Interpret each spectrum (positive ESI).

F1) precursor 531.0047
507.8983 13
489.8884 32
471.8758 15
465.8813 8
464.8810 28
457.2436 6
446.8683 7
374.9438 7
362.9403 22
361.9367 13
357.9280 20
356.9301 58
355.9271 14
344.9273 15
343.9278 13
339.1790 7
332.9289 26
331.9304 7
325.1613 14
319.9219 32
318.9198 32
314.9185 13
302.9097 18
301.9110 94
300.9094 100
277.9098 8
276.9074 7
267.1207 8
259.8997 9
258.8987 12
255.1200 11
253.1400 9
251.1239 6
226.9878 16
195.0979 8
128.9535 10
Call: Reads as inorganic or metal-containing ion. Estimated probability 0.80. RT 3.4 min.

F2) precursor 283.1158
283.1151 95 C12H20NaO6+ precursor
265.1939 3
265.1042 7 C12H18NaO5+
252.1664 2
225.0735 9 C9H14NaO5+
210.1117 4
209.0785 100 C9H14NaO4+
201.0510 3
195.0989 8 C9H16NaO3+
192.0744 3
177.0893 3
169.0470 6 C6H10NaO4+
162.1642 2
161.2011 2
151.0817 10
150.0776 25
140.1434 10
133.0860 24 C6H13O3+
123.1168 5 C9H15+
123.0812 4
123.0421 9 C5H8NaO2+
119.0494 5 C8H7O+
116.9696 2
Call: C12H20NaO6+; most likely C12H20O6 as [M+Na]+. No structure assigned. Estimated probability 0.78. RT 3.4 min.
Ranked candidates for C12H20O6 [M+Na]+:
  4% 1,2,3-tripropanoylglycerol, CCC(=O)OCC(COC(=O)CC)OC(=O)CC
  4% CC1(C)OCC(C2OC3OC(C)(C)OC3C2O)O1
  3% CC1(C)OCC(C2OC(O)C3OC(C)(C)OC32)O1
  89% other

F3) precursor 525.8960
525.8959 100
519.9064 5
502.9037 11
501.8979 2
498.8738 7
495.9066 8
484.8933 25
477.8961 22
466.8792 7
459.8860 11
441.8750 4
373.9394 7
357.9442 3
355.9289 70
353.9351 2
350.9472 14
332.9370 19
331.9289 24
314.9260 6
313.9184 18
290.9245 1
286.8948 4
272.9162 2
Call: Reads as inorganic or metal-containing ion. Estimated probability 0.80. RT 3.4 min.

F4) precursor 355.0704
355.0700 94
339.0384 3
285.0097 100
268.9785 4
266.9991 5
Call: Reads as siloxane background ion. Estimated probability 0.95. RT 3.7 min.

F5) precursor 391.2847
379.1929 7
311.1372 11
307.1866 20
288.8604 49
285.1198 7
275.9017 6
271.1154 10
239.1519 10
190.7956 8
184.9947 9
177.1118 19
175.0955 11 C8H15O4+
174.1076 7
173.0810 14 C8H13O4+
172.8127 8
164.9290 11
155.0708 21 C8H11O3+
151.0737 11
149.1143 8
149.0233 99 C8H5O3+
142.9479 12
140.1432 9
133.0860 100
131.0707 10 C6H11O3+
128.8959 8
113.0600 13 C6H9O2+
111.0441 22 C6H7O2+
99.0441 32 C5H7O2+
Call: Tentative composition C24H39O4+. Likely class: Benzene and substituted derivatives. Estimated probability 0.86. RT 3.8 min.

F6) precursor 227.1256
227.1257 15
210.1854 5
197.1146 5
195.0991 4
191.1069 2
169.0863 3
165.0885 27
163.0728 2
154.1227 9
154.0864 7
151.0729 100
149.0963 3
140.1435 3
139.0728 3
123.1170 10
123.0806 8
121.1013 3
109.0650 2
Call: Tentative composition C12H19O4+. The call may need more than this one scan. Much of the strong signal is not assigned to this ion. RT 3.9 min.

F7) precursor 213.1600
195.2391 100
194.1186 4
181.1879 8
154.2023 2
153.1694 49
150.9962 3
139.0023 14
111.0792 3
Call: Tentative composition C11H21N2O2+. This scan alone may not settle the call. Much of the strong signal is not assigned to this ion. RT 4.0 min.

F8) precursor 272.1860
272.1855 100 C14H26NO4+ precursor
255.1219 1
237.1098 1
214.1440 2 C11H20NO3+
209.1191 1
196.1033 2
195.0987 1
167.1062 2 C10H15O2+
164.0775 1
164.0660 1
163.0726 1
157.1417 2
156.1383 2 C9H18NO+
140.1434 6 C9H18N+
123.1168 11 C9H15+
115.0390 2 C5H7O3+
111.0442 2 C6H7O2+
Call: Tentative composition C14H26NO4+. This scan alone may not settle the call. Estimated probability 0.63. RT 4.1 min.

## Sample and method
Sample origin: Homo sapiens
Instrument: LTQ Orbitrap Velos
Preparation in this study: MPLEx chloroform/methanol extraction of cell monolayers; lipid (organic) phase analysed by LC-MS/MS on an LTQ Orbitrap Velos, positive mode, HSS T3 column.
Time: 24 h
Method: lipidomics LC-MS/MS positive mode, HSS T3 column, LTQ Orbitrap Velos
Material: primary human airway epithelial cells
Treatment: mock infection
Title: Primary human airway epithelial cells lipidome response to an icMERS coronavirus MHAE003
